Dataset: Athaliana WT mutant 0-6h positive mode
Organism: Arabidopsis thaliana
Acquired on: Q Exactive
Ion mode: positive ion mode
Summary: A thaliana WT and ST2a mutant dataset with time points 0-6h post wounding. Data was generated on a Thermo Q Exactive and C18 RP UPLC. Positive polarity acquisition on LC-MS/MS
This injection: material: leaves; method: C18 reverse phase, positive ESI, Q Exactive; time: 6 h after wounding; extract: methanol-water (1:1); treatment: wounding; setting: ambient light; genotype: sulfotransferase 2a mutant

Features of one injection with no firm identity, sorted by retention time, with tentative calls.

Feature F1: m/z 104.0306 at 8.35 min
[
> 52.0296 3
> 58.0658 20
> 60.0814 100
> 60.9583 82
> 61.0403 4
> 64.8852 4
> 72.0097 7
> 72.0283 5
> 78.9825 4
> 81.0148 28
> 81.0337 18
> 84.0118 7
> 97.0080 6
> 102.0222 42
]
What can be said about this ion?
No formula scored well. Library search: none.

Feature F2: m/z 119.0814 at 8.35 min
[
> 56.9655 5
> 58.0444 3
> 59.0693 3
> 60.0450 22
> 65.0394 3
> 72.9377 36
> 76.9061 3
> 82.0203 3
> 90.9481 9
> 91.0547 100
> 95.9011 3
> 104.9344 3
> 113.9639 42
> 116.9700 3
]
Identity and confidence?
Tentative composition C4H11N2O2+. Some main peaks are unassigned, so the spectrum may be mixed.

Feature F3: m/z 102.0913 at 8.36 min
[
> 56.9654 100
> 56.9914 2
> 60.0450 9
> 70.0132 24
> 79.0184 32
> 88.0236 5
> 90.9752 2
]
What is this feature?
Tentative composition C5H12NO+. This spectrum alone may not be enough to confirm it. Some main peaks are unassigned, so the spectrum may be mixed.

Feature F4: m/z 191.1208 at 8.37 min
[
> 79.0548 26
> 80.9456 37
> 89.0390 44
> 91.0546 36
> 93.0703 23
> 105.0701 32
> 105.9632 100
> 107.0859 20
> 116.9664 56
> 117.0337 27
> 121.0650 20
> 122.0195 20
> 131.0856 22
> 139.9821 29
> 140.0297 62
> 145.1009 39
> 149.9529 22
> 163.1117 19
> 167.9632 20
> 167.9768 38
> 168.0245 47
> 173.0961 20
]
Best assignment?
Tentative composition C8H19N2OS+. Another ion of the same compound would help confirm this. Some main peaks are unassigned, so the spectrum may be mixed.

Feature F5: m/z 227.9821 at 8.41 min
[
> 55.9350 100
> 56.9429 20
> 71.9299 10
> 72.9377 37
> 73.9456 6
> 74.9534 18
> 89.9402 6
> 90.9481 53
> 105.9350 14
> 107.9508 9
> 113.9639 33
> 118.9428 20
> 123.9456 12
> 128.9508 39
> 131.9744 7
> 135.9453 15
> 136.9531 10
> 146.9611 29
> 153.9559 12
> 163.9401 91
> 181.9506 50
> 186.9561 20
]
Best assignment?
Likely inorganic or metal-containing ion.

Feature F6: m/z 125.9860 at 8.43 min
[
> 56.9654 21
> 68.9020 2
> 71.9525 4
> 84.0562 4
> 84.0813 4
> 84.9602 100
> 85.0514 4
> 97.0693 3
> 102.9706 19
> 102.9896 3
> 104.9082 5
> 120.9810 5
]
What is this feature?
Likely calcium adduct ion: CaC3H4NO2+.

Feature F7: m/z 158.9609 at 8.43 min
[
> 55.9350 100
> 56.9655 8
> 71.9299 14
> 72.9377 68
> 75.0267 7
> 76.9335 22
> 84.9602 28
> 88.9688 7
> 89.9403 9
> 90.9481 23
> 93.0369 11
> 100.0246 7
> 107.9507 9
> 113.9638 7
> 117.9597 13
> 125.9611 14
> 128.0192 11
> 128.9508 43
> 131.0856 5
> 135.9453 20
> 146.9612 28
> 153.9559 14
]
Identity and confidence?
Likely inorganic or metal-containing ion.

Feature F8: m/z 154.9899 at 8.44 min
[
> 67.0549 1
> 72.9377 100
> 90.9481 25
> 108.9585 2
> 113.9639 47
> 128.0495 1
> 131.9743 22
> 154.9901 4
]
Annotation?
Likely inorganic or metal-containing ion.
